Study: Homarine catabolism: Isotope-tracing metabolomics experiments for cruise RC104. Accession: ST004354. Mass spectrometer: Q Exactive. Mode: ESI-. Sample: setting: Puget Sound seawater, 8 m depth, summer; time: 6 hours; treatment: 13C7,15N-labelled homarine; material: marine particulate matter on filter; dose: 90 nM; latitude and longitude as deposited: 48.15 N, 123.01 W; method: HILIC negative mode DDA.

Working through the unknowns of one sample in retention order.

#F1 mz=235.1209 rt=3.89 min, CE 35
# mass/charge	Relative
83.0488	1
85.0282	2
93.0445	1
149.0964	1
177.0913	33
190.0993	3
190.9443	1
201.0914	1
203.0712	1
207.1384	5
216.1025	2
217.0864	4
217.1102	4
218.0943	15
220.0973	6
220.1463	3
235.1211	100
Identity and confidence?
Losses from the precursor: NH3 to 218.0943, H2O to 217.1102. Formula: undetermined. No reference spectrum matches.

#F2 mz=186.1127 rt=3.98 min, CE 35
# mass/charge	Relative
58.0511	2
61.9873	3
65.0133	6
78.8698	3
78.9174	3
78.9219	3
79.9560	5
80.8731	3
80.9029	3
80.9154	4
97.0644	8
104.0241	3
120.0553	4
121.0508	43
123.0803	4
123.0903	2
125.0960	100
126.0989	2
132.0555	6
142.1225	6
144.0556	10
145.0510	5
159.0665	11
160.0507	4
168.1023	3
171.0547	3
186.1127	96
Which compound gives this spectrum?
Likely formula C9H17NO3 ([M-H]-, ion C9H16NO3-).

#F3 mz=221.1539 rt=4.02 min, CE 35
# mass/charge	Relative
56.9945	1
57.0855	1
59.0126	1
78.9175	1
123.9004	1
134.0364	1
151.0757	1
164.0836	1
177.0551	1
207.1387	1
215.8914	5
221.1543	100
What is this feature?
Ion formula C14H21O2-; adduct and structure open. This scan alone may not settle the call.

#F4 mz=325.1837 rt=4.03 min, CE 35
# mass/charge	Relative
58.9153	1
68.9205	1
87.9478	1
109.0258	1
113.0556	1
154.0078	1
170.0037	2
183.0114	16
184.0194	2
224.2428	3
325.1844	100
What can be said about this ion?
Ion formula C18H29O3S-; adduct and structure open. This scan alone may not settle the call.

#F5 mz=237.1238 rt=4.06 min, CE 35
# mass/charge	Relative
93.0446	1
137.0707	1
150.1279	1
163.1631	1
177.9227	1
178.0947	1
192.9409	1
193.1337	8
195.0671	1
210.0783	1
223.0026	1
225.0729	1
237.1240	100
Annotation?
Ion formula probably C12H17N2O3-. This scan alone may not settle the call.

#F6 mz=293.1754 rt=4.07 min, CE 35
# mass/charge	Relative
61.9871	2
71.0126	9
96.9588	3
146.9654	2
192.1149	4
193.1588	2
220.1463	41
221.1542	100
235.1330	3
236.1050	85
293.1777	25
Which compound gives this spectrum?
Ion formula C17H25O4-; adduct and structure open. This scan alone may not settle the call.

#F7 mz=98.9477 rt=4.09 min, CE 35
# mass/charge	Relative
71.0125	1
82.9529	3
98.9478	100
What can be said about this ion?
Likely inorganic or metal-containing ion. This scan alone may not settle the call. Estimated probability 0.78.

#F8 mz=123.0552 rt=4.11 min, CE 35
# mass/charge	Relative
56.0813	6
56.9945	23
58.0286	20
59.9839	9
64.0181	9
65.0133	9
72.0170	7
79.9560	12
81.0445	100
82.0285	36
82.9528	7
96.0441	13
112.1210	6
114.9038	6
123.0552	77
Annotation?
Losses from the precursor: HCN to 96.0441, C2H2O to 81.0445. Formula: undetermined. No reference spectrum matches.
